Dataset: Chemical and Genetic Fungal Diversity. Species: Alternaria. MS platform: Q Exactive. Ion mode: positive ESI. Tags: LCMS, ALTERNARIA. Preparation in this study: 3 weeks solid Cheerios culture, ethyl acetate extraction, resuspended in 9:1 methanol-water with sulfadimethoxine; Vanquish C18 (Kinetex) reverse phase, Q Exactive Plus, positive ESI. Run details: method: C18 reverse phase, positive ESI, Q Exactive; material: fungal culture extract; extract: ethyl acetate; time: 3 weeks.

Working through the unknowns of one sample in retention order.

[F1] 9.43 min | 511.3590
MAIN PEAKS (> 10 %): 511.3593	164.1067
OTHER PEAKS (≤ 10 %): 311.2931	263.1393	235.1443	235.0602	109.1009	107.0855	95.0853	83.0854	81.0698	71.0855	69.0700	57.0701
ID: Tentative composition C27H52NaO7+. Another ion of the same compound would help confirm this.

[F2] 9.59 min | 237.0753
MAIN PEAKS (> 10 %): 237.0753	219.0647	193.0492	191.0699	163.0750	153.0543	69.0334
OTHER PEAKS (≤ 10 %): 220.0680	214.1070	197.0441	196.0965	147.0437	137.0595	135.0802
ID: [M+H]+ of C12H12O5; a weak lead is Radicinin, CC=Cc1cc2c(c(=O)o1)C(=O)C(O)C(C)O2 or something close to it. Confidence 0.51.
Possible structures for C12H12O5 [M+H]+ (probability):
- Radicinin, CC=Cc1cc2c(c(=O)o1)C(=O)C(O)C(C)O2 (34%)
- CC=Cc1cc2c(c(=O)o1)C(=O)C(O)(CC)O2 (12%)
- not listed (54%)
Peak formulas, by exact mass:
- 237.0753: precursor
- 219.0647: C12H11O4+ (loss of H2O)
- 197.0441: C9H9O5+ (loss of C3H4)
- 193.0492: C10H9O4+ (loss of C2H4O)
- 191.0699: C11H11O3+ (loss of CH2O2)
- 163.0750: C10H11O2+ (loss of C2H2O3)
- 153.0543: C8H9O3+ (loss of C4H4O2)
- 147.0437: C9H7O2+ (loss of C3H6O3)
- 137.0595: C8H9O2+
- 135.0802: C9H11O+
- 69.0334: C4H5O+

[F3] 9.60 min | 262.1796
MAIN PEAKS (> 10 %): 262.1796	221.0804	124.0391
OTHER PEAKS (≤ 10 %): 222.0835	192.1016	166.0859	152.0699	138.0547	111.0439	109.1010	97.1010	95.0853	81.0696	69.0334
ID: Ion C16H24NO2+, likely [M+H]+ of C16H23NO2; structure open. Confidence 0.97.
Possible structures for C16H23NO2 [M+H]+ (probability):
- C=CC1(C)CC(C)CC(C)C1c1c(O)cc[nH]c1=O (16%)
- deoxy-PF1140, CC1CC(C)C2c3c(ccnc3O)OC(C)C2(C)C1 (16%)
- Hypocrellutin C, CC1CC(C)C2c3c(O)ccnc3OC(C)(C1)C2C (4%)
- CCC1CC(CC)C2C3CC(c4c(O)[nH]c(O)c43)C12 (4%)
- not listed (60%)
Peak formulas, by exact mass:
- 262.1796: precursor
- 192.1016: C11H14NO2+ (loss of C5H10)
- 166.0859: C9H12NO2+ (loss of C7H12)
- 152.0699: C8H10NO2+
- 138.0547: C7H8NO2+
- 124.0391: C6H6NO2+
- 111.0439: C6H7O2+
- 109.1010: C8H13+
- 97.1010: C7H13+
- 95.0853: C7H11+
- 81.0696: C6H9+
- 69.0334: C4H5O+

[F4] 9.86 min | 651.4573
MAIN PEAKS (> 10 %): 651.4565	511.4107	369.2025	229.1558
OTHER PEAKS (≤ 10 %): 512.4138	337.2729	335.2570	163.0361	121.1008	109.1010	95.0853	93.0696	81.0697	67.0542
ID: Tentative composition C39H64NaO6+. Another ion of the same compound would help confirm this. Confidence 0.52.
Peak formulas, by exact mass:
- 651.4565: precursor
- 511.4107: C32H56NaO3+
- 369.2025: C21H30NaO4+
- 337.2729: C21H37O3+
- 335.2570: C21H35O3+
- 229.1558: C14H22NaO+
- 163.0361: C7H8NaO3+
- 121.1008: C9H13+
- 109.1010: C8H13+
- 95.0853: C7H11+
- 93.0696: C7H9+
- 81.0697: C6H9+
- 67.0542: C5H7+

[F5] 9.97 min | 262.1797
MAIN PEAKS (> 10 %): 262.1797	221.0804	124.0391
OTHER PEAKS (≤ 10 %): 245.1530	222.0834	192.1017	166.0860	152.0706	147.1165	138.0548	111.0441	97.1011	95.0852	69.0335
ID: Ion C16H24NO2+, likely [M+H]+ of C16H23NO2; structure open. Confidence 0.97.
Possible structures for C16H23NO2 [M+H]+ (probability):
- C=CC1(C)CC(C)CC(C)C1c1c(O)cc[nH]c1=O (16%)
- deoxy-PF1140, CC1CC(C)C2c3c(ccnc3O)OC(C)C2(C)C1 (16%)
- Hypocrellutin C, CC1CC(C)C2c3c(O)ccnc3OC(C)(C1)C2C (4%)
- CCC1CC(CC)C2C3CC(c4c(O)[nH]c(O)c43)C12 (4%)
- not listed (60%)
Peak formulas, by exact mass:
- 262.1797: precursor
- 245.1530: C16H21O2+ (loss of NH3)
- 192.1017: C11H14NO2+ (loss of C5H10)
- 166.0860: C9H12NO2+ (loss of C7H12)
- 152.0706: C8H10NO2+
- 147.1165: C11H15+
- 138.0548: C7H8NO2+
- 124.0391: C6H6NO2+
- 111.0441: C6H7O2+
- 97.1011: C7H13+
- 95.0852: C7H11+
- 69.0335: C4H5O+

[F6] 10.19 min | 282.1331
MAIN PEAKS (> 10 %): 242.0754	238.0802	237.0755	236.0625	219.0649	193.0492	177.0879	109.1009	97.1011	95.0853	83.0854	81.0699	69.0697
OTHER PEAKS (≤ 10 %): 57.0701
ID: Ion C14H20NO5+, likely [M+NH4]+ of C14H16O5; structure open. Confidence 0.77.
Possible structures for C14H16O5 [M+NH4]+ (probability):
- ethyl 4,6-dimethoxy-3-methyl-1-benzofuran-2-carboxylate, CCOC(=O)c1oc2cc(OC)cc(OC)c2c1C (12%)
- CCOC(=O)c1c(C)oc2cc(OCC)c(O)cc12 (8%)
- ethyl 5,6-dimethoxy-2-methyl-1-benzofuran-3-carboxylate, CCOC(=O)c1c(C)oc2cc(OC)c(OC)cc12 (8%)
- not listed (72%)
Peak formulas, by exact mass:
- 237.0755: C12H13O5+ (loss of C2H7N)
- 219.0649: C12H11O4+ (loss of C2H9NO)
- 193.0492: C10H9O4+ (loss of C4H11NO)
- 109.1009: C8H13+
- 97.1011: C7H13+
- 95.0853: C7H11+
- 83.0854: C6H11+
- 81.0699: C6H9+
- 69.0697: C5H9+
- 57.0701: C4H9+

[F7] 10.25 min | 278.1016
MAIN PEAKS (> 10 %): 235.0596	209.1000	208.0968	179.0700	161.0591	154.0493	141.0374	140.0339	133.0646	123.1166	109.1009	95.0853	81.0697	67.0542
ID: Tentative composition C14H16NO5+. Confidence 0.84.
Peak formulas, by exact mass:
- 235.0596: C12H11O5+ (loss of C2H5N)
- 208.0968: C11H14NO3+ (loss of C3H2O2)
- 179.0700: C10H11O3+ (loss of C4H5NO2)
- 161.0591: C10H9O2+
- 154.0493: C7H8NO3+
- 140.0339: C6H6NO3+
- 133.0646: C9H9O+
- 109.1009: C8H13+
- 95.0853: C7H11+
- 81.0697: C6H9+
- 67.0542: C5H7+

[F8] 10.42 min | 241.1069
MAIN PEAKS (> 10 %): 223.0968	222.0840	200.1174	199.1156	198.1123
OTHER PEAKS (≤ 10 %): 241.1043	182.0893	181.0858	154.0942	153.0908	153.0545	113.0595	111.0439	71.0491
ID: Precursor loses H2O to 223.0968. By mass alone: 71.0491 C4H7O+.
